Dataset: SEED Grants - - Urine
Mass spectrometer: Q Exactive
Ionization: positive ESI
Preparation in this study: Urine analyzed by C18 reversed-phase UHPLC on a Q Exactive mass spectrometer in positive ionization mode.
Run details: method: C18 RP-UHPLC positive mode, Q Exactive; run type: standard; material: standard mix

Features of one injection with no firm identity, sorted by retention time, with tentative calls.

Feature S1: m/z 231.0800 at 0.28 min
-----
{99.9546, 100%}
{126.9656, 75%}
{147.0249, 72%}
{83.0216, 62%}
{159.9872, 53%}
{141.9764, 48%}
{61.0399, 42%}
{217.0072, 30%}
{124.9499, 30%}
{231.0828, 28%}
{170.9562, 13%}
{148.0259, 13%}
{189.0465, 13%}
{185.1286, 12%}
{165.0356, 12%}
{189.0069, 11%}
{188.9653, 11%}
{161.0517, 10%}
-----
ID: No annotation.

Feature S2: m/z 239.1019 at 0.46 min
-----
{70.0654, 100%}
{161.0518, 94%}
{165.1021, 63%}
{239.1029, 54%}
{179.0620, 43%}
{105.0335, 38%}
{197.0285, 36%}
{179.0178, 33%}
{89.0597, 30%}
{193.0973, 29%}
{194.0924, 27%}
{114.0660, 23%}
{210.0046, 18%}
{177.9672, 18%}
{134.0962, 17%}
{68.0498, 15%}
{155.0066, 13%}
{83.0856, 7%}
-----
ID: Likely formula C11H14N2O4 ([M+H]+, ion C11H15N2O4+).

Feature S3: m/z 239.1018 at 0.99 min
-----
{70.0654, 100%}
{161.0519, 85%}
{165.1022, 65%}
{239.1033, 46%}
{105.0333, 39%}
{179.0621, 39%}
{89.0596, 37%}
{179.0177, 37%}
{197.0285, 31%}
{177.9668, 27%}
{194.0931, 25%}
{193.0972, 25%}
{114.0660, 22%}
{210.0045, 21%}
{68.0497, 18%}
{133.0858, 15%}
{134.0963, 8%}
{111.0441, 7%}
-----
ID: Likely formula C11H14N2O4 ([M+H]+, ion C11H15N2O4+).

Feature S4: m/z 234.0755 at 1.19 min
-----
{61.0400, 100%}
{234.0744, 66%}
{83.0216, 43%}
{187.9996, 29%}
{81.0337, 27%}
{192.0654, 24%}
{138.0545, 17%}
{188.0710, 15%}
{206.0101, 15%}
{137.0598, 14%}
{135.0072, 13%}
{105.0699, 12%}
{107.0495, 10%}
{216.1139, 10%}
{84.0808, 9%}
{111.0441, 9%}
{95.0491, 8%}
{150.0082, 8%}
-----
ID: Neutral losses: C2H2O to 192.0654, CH2O2 to 188.0710. By mass alone: 111.0441 C6H7O2+, 107.0495 C7H7O+, 105.0699 C8H9+, 95.0491 C6H7O+, 84.0808 C5H10N+, 81.0337 C5H5O+.

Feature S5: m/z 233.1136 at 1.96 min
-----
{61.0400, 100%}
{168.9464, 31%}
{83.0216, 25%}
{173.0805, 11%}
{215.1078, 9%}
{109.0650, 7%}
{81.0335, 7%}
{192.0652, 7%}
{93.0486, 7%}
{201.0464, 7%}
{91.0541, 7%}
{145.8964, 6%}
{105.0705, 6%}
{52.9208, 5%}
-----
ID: By mass alone: 109.0650 C7H9O+, 105.0705 C8H9+, 91.0541 C7H7+, 81.0335 C5H5O+.

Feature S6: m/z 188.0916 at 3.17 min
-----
{114.0550, 100%} C5H8NO2+ (C3H6O2 lost)
{147.0248, 82%}
{188.0922, 80%} C8H14NO4+ precursor
{146.0811, 76%} C6H12NO3+ (C2H2O lost)
{128.0705, 75%} C6H10NO2+ (C2H4O2 lost)
{170.0814, 51%} C8H12NO3+ (H2O lost)
{100.0756, 36%} C5H10NO+ (C3H4O3 lost)
{142.0862, 35%} C7H12NO2+ (CH2O2 lost)
{81.0337, 31%} C5H5O+ (C3H9NO3 lost)
{98.0601, 30%} C5H8NO+ (C3H6O3 lost)
{84.0446, 30%} C4H6NO+ (C4H8O3 lost)
{84.9597, 28%}
{95.0491, 26%} C6H7O+ (C2H7NO3 lost)
{142.1227, 22%}
{165.0356, 22%}
{96.0444, 22%} C5H6NO+ (C3H8O3 lost)
{128.1070, 22%}
{123.0804, 21%}
-----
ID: Likely formula C8H13NO4 ([M+H]+, ion C8H14NO4+).

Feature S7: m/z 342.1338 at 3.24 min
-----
{310.1066, 100%} C18H16NO4+ (CH4O lost)
{282.0761, 29%} C16H12NO4+ (C3H8O lost)
{238.0864, 12%} C15H12NO2+ (C4H8O3 lost)
{311.1095, 8%}
{296.0911, 5%} C17H14NO4+ (C2H6O lost)
{342.1349, 5%} C19H20NO5+ precursor
{162.0148, 4%}
{132.1210, 4%}
{170.0644, 3%}
{315.9199, 3%}
{95.1180, 3%}
{68.9526, 3%}
-----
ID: Ion formula probably C19H20NO5+.

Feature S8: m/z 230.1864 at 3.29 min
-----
{185.1282, 100%} C9H17N2O2+ (C2H7N lost)
{126.0913, 91%} C7H12NO+ (C4H12N2O lost)
{147.0249, 38%}
{125.1073, 29%} C7H13N2+ (C4H11NO2 lost)
{147.1166, 25%}
{156.0655, 22%}
{143.1180, 13%} C7H15N2O+ (C4H9NO lost)
{166.9956, 11%}
{159.9878, 11%}
{202.0100, 11%}
{148.1202, 10%}
{81.0699, 10%} C6H9+ (C5H15N3O2 lost)
{100.0757, 9%} C5H10NO+ (C6H14N2O lost)
{61.0401, 8%}
{107.0856, 8%} C8H11+ (C3H13N3O2 lost)
{98.0965, 8%} C6H12N+ (C5H12N2O2 lost)
{93.0698, 7%} C7H9+ (C4H15N3O2 lost)
{212.0887, 7%}
-----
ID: Ion formula probably C11H24N3O2+.
